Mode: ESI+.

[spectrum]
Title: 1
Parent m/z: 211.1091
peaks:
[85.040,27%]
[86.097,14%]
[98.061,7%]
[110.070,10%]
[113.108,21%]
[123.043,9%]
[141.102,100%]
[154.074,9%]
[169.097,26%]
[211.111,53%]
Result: Neutral losses: C2H2O to 169.097. Formula candidates: C10H15N2O3+ (score 0.65, explains 71%). Top candidate: [M+H]+ of C10H14N2O3. If C10H15N2O3+: fragment formulas: 169.097 C8H13N2O2+, 141.102 C7H13N2O+, 123.043 C7H7O2+, 113.108 C6H13N2+, 98.061 C5H8NO+, 86.097 C5H12N+, 85.040 C3H5N2O+. Eluted at 44 s.

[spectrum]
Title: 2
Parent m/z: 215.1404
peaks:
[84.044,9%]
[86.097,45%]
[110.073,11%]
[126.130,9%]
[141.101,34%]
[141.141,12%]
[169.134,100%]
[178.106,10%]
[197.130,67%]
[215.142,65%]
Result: Neutral losses: H2O to 197.130, CH2O2 to 169.134, C5H7NO3 to 86.097. Formula candidates: C10H19N2O3+ (score 0.88, explains 67%). Top candidate: [M+H]+ of C10H18N2O3. If C10H19N2O3+: main product ions: 197.130 C10H17N2O2+, 169.134 C9H17N2O+, 141.101 C7H13N2O+, 86.097 C5H12N+, 84.044 C4H6NO+. Eluted at 45 s.

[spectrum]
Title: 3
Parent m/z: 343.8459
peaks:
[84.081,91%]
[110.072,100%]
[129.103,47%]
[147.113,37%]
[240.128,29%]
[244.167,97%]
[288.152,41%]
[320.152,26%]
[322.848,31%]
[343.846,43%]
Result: Fragments with one fitting formula: 84.081 C5H10N+. Often a marker: 84.081 (lysine or pipecolate immonium); isomers are possible. Eluted at 46 s.

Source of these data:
Organism listed for the study: Escherichia coli
Acquired on: maXis 4G
Preparation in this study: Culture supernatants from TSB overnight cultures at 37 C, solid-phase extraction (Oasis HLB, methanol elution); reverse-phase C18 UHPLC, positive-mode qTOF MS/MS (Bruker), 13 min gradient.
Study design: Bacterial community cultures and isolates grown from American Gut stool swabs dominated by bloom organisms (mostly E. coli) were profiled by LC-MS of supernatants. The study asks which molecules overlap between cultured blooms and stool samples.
Medium: tryptic soy broth
Material: culture supernatant
Extract: solid-phase extraction, methanol eluate
Study: AMG Bloom Attack
Accession: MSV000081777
